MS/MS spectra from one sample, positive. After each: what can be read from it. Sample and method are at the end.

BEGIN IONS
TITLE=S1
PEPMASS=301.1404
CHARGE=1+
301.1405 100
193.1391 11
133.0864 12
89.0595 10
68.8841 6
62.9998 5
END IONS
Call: Tentative composition C16H22NaO4+. Retention 4.7 min.

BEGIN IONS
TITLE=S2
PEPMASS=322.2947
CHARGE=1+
305.2688 12 C17H37O4+ (loss of NH3)
151.0966 82 C6H15O4+
133.0861 19
107.0704 7 C4H11O3+
99.1171 2
89.0598 100
85.1012 16 C6H13+
80.9480 23
71.0857 20 C5H11+
57.0704 22 C4H9+
END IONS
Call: Likely 2-[2-(2-undecoxyethoxy)ethoxy]ethanol, CCCCCCCCCCCOCCOCCOCCO or a close isomer (C17H36O4, [M+NH4]+). Retention 4.7 min.
Ranked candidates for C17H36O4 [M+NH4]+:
2-[2-(2-undecoxyethoxy)ethoxy]ethanol, CCCCCCCCCCCOCCOCCOCCO 0.72
other 0.28

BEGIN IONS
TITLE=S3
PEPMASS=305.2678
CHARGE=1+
212.2383 19
151.0965 40 C6H15O4+
133.0859 14
91.0542 34 C7H7+
89.0598 100
85.1014 16 C6H13+
80.9481 18
71.0858 24 C5H11+
58.0657 13
57.0704 28 C4H9+
END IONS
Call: Tentatively 2-[2-(2-undecoxyethoxy)ethoxy]ethanol, CCCCCCCCCCCOCCOCCOCCO or a related isomer (C17H36O4, [M+H]+). Retention 4.7 min.
Ranked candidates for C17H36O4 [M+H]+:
2-[2-(2-undecoxyethoxy)ethoxy]ethanol, CCCCCCCCCCCOCCOCCOCCO 0.65
other 0.35

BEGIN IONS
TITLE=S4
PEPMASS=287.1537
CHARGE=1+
287.1539 16 C20H19N2+ precursor
195.0916 4
182.0922 4
181.0885 66 C13H11N+•
180.0808 100 C13H10N+
END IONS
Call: Likely formula C20H18N2 ([M+H]+, ion C20H19N2+). Retention 4.7 min.

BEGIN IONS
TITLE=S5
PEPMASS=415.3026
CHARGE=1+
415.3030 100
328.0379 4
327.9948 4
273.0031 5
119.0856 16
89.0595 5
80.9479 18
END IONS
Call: The ion is C21H44NaO6+. Another ion of the same compound would help confirm this. Retention 4.7 min.

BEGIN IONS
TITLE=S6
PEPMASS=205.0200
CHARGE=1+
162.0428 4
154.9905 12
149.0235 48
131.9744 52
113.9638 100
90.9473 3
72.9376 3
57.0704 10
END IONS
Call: Likely inorganic or metal-containing ion. Retention 4.7 min.

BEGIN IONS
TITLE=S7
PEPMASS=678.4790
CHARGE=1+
291.2321 21 C19H31O2+
247.2067 10 C17H27O+
177.1127 8 C8H17O4+
133.0863 55 C6H13O3+
89.0598 100 C4H9O2+
87.0445 25 C4H7O2+
85.1016 21 C6H13+
80.9482 8
71.0861 28 C5H11+
57.0705 8 C4H9+
END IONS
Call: Tentatively CC(C)CCCCCCc1ccc(OCCOCCOCCOCCOCCOCCOCCOCCOCCOCCO)cc1 or a related isomer (C35H64O11, [M+NH4]+). Retention 4.7 min.
Ranked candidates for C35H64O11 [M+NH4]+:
CCCCCCCCCc1ccc(OCCOCCOCCOCCOCCOCCOCCOCCOCCOCCO)cc1 0.29
CCCCCCC(C)(C)c1ccc(OCCOCCOCCOCCOCCOCCOCCOCCOCCOCCO)cc1 0.14
CC(C)C(C)CC(C)(C)c1ccc(OCCOCCOCCOCCOCCOCCOCCOCCOCCOCCO)cc1 0.06
CC(C)CCCCCCc1ccc(OCCOCCOCCOCCOCCOCCOCCOCCOCCOCCO)cc1 0.03
other 0.48

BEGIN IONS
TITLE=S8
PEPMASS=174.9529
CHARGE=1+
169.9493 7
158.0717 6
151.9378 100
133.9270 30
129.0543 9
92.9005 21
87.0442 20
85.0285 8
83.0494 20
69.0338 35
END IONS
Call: Likely inorganic or metal-containing ion. A better scan would help confirm this. Retention 4.7 min.

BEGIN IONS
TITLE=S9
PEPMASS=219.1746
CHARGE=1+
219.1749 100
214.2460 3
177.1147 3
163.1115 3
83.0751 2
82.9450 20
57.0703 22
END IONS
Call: The ion is C15H23O+. A better scan would help confirm this. Retention 4.7 min.

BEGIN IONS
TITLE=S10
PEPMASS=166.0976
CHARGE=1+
166.0976 42 C8H12N3O+ precursor
148.0868 12 C8H10N3+ (loss of H2O)
125.0823 9
125.0710 8 C6H9N2O+ (loss of C2H3N)
124.0870 100 C6H10N3+ (loss of C2H2O)
120.9808 6
107.0604 5 C6H7N2+ (loss of C2H5NO)
102.9704 13
84.9598 53
83.0606 9 C4H7N2+ (loss of C4H5NO)
END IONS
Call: Tentative composition C8H12N3O+. Retention 4.7 min.
Ranked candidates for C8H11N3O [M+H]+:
N-(4,6-dimethylpyrimidin-2-yl)acetamide, CC(=O)Nc1nc(C)cc(C)n1 0.04
1-(4,6-dimethyl-1,3,5-triazin-2-yl)propan-2-one, CC(=O)Cc1nc(C)nc(C)n1 0.03
N-(2,6-dimethylpyrimidin-4-yl)acetamide, CC(=O)Nc1cc(C)nc(C)n1 (in silico) 0.03
other 0.90

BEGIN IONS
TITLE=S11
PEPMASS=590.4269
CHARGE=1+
291.2327 26 C19H31O2+
247.2061 20 C17H27O+
177.1122 18
165.0916 17 C10H13O2+
133.0860 66
121.0651 29 C8H9O+
89.0598 100
85.1013 20 C6H13+
71.0859 35 C5H11+
57.0704 14 C4H9+
END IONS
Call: Tentatively CCCCCCCCCc1ccc(OCCOCCOCCOCCOCCOCCOCCOCCO)cc1 or a related isomer (C31H56O9, [M+NH4]+). Retention 4.8 min.
Ranked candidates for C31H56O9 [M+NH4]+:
CCCCCCCCCc1ccc(OCCOCCOCCOCCOCCOCCOCCOCCO)cc1 0.42
CCCCCCC(C)(C)c1ccc(OCCOCCOCCOCCOCCOCCOCCOCCO)cc1 0.07
CCC(C)CCC(CC)c1ccc(OCCOCCOCCOCCOCCOCCOCCOCCO)cc1 0.03
other 0.48

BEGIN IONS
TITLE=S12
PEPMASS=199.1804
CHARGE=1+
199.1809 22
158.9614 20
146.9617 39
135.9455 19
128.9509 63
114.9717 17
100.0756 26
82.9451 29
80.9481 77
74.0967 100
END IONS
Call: Tentative composition C11H23N2O+. Some main peaks are unassigned, so the spectrum may be mixed. Retention 4.8 min.

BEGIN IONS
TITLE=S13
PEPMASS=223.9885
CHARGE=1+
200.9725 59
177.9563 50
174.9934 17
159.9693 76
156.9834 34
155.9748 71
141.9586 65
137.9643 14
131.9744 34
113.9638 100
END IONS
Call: Likely inorganic or metal-containing ion. Retention 4.8 min.

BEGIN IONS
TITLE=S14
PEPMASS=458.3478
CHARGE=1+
441.3252 24
315.1800 85 C16H27O6+
291.2329 21
165.0908 50 C10H13O2+
133.0858 65
121.0650 65 C8H9O+
89.0598 100
85.1017 27 C6H13+
80.9483 24
71.0856 44 C5H11+
END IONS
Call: Tentatively CCCCCCCCCc1ccc(OCCOCCOCCOCCOCCO)cc1 or a related isomer (C25H44O6, [M+NH4]+). Retention 4.8 min.
Ranked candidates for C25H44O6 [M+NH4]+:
CCCCCCC(C)(C)c1ccc(OCCOCCOCCOCCOCCO)cc1 0.28
CCCCCCCCCc1ccc(OCCOCCOCCOCCOCCO)cc1 0.14
other 0.58

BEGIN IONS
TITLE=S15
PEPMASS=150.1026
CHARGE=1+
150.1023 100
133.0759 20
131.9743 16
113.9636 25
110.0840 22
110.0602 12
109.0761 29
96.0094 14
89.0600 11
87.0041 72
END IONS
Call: The ion is C8H12N3+. A better scan would help confirm this. Retention 4.8 min.

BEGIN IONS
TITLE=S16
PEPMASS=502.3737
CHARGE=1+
485.3475 11 C27H49O7+ (loss of NH3)
359.2075 32 C18H31O7+
291.2317 23
165.0910 25 C10H13O2+
133.0858 48
121.0649 26 C8H9O+
89.0598 100
82.9451 10
80.9479 40
71.0858 32 C5H11+
END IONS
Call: Tentatively CCCCCCCCCc1ccc(OCCOCCOCCOCCOCCOCCO)cc1 or a related isomer (C27H48O7, [M+NH4]+). Retention 4.8 min.
Ranked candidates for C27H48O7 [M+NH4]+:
CCCCCCC(C)(C)c1ccc(OCCOCCOCCOCCOCCOCCO)cc1 0.21
CCCCCCCCCc1ccc(OCCOCCOCCOCCOCCOCCO)cc1 0.14
other 0.65

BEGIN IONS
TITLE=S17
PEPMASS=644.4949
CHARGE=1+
619.5709 4
510.6858 4
459.2824 16 C20H43O11+
451.2120 4
288.9637 4
177.1120 16 C8H17O4+
133.0860 80 C6H13O3+
89.0598 100 C4H9O2+
87.0447 5 C4H7O2+
80.9481 4
END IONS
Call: Likely formula C32H66O11 ([M+NH4]+, ion C32H70NO11+). Retention 4.8 min.
Ranked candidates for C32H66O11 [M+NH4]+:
CCCCCCCCCCCCOCCOCCOCCOCCOCCOCCOCCOCCOCCOCCO 0.37
CC(C)CC(C)CC(CC(C)C)OCCOCCOCCOCCOCCOCCOCCOCCOCCOCCO 0.06
CCCCCCCCCCC(C)OCCOCCOCCOCCOCCOCCOCCOCCOCCOCCO (in silico) 0.04
other 0.53

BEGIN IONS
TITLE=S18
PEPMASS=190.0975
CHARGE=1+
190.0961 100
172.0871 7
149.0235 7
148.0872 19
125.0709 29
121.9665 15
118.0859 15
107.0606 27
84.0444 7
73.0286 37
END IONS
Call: Precursor loses H2O to 172.0871, C2H2O to 148.0872. By mass alone: 107.0606 C6H7N2+, 84.0444 C4H6NO+. Possible markers: 84.0444 (glutamate or glutamine fragment). No confident formula. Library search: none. Retention 4.8 min.

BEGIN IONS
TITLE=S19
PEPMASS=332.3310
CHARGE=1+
332.3312 100 C23H42N+ precursor
258.8296 2
240.2688 25 C16H34N+ (loss of C7H8)
235.0744 2
139.9989 2
91.0543 53 C7H7+
80.9481 13
58.0656 17 C3H8N+
54.0447 1
END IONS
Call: Likely Benzyl-dimethyl-tetradecylammonium, CCCCCCCCCCCCCC[N+](C)(C)Cc1ccccc1 or a close isomer (C23H42N, [M]+). Retention 4.8 min.
Ranked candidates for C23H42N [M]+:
Benzyl-dimethyl-tetradecylammonium, CCCCCCCCCCCCCC[N+](C)(C)Cc1ccccc1 0.85
other 0.15

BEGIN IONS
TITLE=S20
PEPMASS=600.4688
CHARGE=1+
415.2520 19 C18H39O10+
344.3688 4
206.9577 5
196.0472 5
177.1122 24 C8H17O4+
133.0859 79 C6H13O3+
97.1108 4
89.0598 100 C4H9O2+
80.9482 10
66.8963 5
END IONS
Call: Likely Polidocanol, CCCCCCCCCCCCOCCOCCOCCOCCOCCOCCOCCOCCOCCO or a close isomer (C30H62O10, [M+NH4]+). Retention 4.8 min.
Ranked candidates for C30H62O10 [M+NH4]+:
Polidocanol, CCCCCCCCCCCCOCCOCCOCCOCCOCCOCCOCCOCCOCCO 0.71
other 0.29

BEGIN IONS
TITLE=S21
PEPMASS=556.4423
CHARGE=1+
372.2328 2
371.2274 30 C16H35O9+
283.1749 4 C12H27O7+
256.8212 3
177.1117 16 C8H17O4+
138.9064 3
133.0860 72 C6H13O3+
89.0598 100 C4H9O2+
82.9449 3
80.9479 14
END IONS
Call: Likely Octaethylene glycol monododecyl ether, CCCCCCCCCCCCOCCOCCOCCOCCOCCOCCOCCOCCO or a close isomer (C28H58O9, [M+NH4]+). Retention 4.8 min.
Ranked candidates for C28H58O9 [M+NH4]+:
Octaethylene glycol monododecyl ether, CCCCCCCCCCCCOCCOCCOCCOCCOCCOCCOCCOCCO 0.74
other 0.26

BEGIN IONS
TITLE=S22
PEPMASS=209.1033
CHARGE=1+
168.0770 28 C7H10N3O2+ (loss of C2H3N)
166.0979 4 C8H12N3O+ (loss of HNCO)
151.0698 2
150.0663 100 C7H8N3O+ (loss of C2H5NO)
149.0708 2
149.0598 5
117.9593 5
84.9598 10
82.9453 8
80.9481 14
END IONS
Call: Tentative composition C9H13N4O2+. Another ion of the same compound would help confirm this. Retention 4.8 min.

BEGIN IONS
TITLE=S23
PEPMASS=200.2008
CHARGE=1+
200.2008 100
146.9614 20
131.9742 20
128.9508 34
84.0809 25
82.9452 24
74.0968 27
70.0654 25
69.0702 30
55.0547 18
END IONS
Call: Likely formula C12H25NO ([M+H]+, ion C12H26NO+). Retention 4.9 min.

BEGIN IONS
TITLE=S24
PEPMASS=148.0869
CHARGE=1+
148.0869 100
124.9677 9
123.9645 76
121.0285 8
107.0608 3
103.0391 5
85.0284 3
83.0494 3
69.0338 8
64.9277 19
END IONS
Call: Tentative composition C8H10N3+. A better scan would help confirm this. Retention 4.9 min.

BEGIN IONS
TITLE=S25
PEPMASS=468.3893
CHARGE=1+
376.3988 3
283.1985 3
283.1748 48 C12H27O7+
257.8903 4
195.1230 4 C8H19O5+
177.1114 25
133.0860 66
89.0597 100
80.9483 13
57.0706 4
END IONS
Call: Likely formula C24H50O7 ([M+NH4]+, ion C24H54NO7+). Retention 4.9 min.
Ranked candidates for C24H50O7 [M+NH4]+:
Hexaethylene glycol monododecyl ether, CCCCCCCCCCCCOCCOCCOCCOCCOCCOCCO 0.15
CCCCCCCCCCC(C)OCCOCCOCCOCCOCCOCCO (in silico) 0.05
CCCCCCCC(CCCC)OCCOCCOCCOCCOCCOCCO 0.04
other 0.76

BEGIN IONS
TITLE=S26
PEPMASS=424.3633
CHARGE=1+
367.4193 3
338.6854 3
239.1491 77 C10H23O6+
177.1122 6
133.0860 69
89.0598 100
82.9449 3
80.9480 18
71.9147 3
71.0859 3
END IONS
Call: Likely Laureth-5, CCCCCCCCCCCCOCCOCCOCCOCCOCCO or a close isomer (C22H46O6, [M+NH4]+). Retention 4.9 min.
Ranked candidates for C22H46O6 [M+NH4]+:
Laureth-5, CCCCCCCCCCCCOCCOCCOCCOCCOCCO 0.48
CCCCCCCCCCC(C)OCCOCCOCCOCCOCCO 0.17
CCCCCCCCCC(CC)OCCOCCOCCOCCOCCO 0.09
CCCCCCCC(CCCC)OCCOCCOCCOCCOCCO 0.04
other 0.22

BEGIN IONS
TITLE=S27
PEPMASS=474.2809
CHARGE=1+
170.1178 27 C9H16NO2+
125.0961 62 C8H13O+
123.1169 100 C9H15+
122.1091 34
107.0856 21 C8H11+
86.0603 28 C4H8NO+
84.0446 92 C4H6NO+
83.0493 24 C5H7O+
56.0500 34 C3H6N+
55.0548 30 C4H7+
END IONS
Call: Likely formula C22H36N2O8 ([M+NH4]+, ion C22H40N3O8+). Another ion of the same compound would help confirm this. Retention 4.9 min.

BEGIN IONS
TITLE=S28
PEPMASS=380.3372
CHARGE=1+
196.8659 3
195.1229 97 C8H19O5+
177.1127 6
151.0974 5 C6H15O4+
133.0860 52
107.0701 5 C4H11O3+
89.0598 100
82.9450 4
80.9481 57
57.0703 4
END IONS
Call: Tentatively 3,6,9,12-Tetraoxatetracosan-1-ol, CCCCCCCCCCCCOCCOCCOCCOCCO or a related isomer (C20H42O5, [M+NH4]+). Retention 4.9 min.
Ranked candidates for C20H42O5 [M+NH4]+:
3,6,9,12-Tetraoxatetracosan-1-ol, CCCCCCCCCCCCOCCOCCOCCOCCO 0.52
2-[2-[2-(2-dodecan-2-yloxyethoxy)ethoxy]ethoxy]ethanol, CCCCCCCCCCC(C)OCCOCCOCCOCCO 0.18
2-[2-[2-(2-dodecan-3-yloxyethoxy)ethoxy]ethoxy]ethanol, CCCCCCCCCC(CC)OCCOCCOCCOCCO 0.04
other 0.26

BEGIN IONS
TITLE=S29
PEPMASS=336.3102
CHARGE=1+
253.0198 3
250.9370 3
151.0967 100 C6H15O4+
133.0859 6
122.0574 3
89.0598 69
82.9449 4
80.9479 25
71.0859 3
57.0703 3
END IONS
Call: Likely Triethylene Glycol Monododecyl Ether, CCCCCCCCCCCCOCCOCCOCCO or a close isomer (C18H38O4, [M+NH4]+). Likely class: Organooxygen compounds. Retention 4.9 min.
Ranked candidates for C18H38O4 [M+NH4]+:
Triethylene Glycol Monododecyl Ether, CCCCCCCCCCCCOCCOCCOCCO 0.77
2-[2-(2-dodecan-2-yloxyethoxy)ethoxy]ethanol, CCCCCCCCCCC(C)OCCOCCOCCO 0.05
2-[2-(2-dodecan-3-yloxyethoxy)ethoxy]ethanol, CCCCCCCCCC(CC)OCCOCCOCCO 0.04
other 0.14

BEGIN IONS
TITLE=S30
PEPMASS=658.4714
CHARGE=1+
571.8038 4
530.8502 4
292.2436 4
177.1120 6 C8H17O4+
133.0859 25 C6H13O3+
89.0598 53 C4H9O2+
85.1014 16 C6H13+
73.0287 100 C3H5O2+
71.0860 16 C5H11+
57.0705 19 C4H9+
END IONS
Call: Tentative composition C32H68NO12+. Retention 4.9 min.

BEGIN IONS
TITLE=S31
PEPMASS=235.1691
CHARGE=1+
235.1692 100 C15H23O2+ precursor
193.9318 6
179.1064 20 C11H15O2+ (loss of C4H8)
57.0704 11 C4H9+
END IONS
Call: Tentatively 3,5-Ditert-butyl-4-hydroxybenzaldehyde, CC(C)(C)c1cc(C=O)cc(C(C)(C)C)c1O or a related isomer (C15H22O2, [M+H]+). Retention 5.0 min.
Ranked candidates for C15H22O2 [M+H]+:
3,5-Ditert-butyl-4-hydroxybenzaldehyde, CC(C)(C)c1cc(C=O)cc(C(C)(C)C)c1O 0.49
3,5-Di-tert-butylsalicylaldehyde, CC(C)(C)c1cc(C=O)c(O)c(C(C)(C)C)c1 0.20
other 0.31

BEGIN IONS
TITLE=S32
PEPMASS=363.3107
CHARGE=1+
195.1235 10 C8H19O5+
151.0977 5
149.0236 10
133.0863 31
90.9767 17
89.0598 100
85.1014 19 C6H13+
80.9480 41
71.0859 22 C5H11+
57.0704 49 C4H9+
END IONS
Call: Likely 3,6,9,12-Tetraoxatetracosan-1-ol, CCCCCCCCCCCCOCCOCCOCCOCCO or a close isomer (C20H42O5, [M+H]+). Retention 5.0 min.
Ranked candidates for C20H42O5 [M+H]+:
3,6,9,12-Tetraoxatetracosan-1-ol, CCCCCCCCCCCCOCCOCCOCCOCCO 0.88
other 0.12

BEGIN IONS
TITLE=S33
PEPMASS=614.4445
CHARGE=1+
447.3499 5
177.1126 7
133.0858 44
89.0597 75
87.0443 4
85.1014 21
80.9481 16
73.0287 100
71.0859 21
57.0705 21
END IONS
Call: By mass alone: 89.0597 C4H9O2+, 85.1014 C6H13+, 73.0287 C3H5O2+, 71.0859 C5H11+, 57.0705 C4H9+. Possible markers: 89.0597 (polyethylene glycol unit). No confident formula. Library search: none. Retention 5.0 min.

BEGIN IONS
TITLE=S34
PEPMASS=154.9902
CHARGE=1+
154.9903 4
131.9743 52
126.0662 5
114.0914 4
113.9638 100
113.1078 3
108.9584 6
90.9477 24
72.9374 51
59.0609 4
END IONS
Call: Likely inorganic or metal-containing ion. Retention 5.0 min.

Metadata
Mass spectrometer: Q Exactive
Run type: blank
Method: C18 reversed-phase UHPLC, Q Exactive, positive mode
Project: EMP 500 Metabolomics
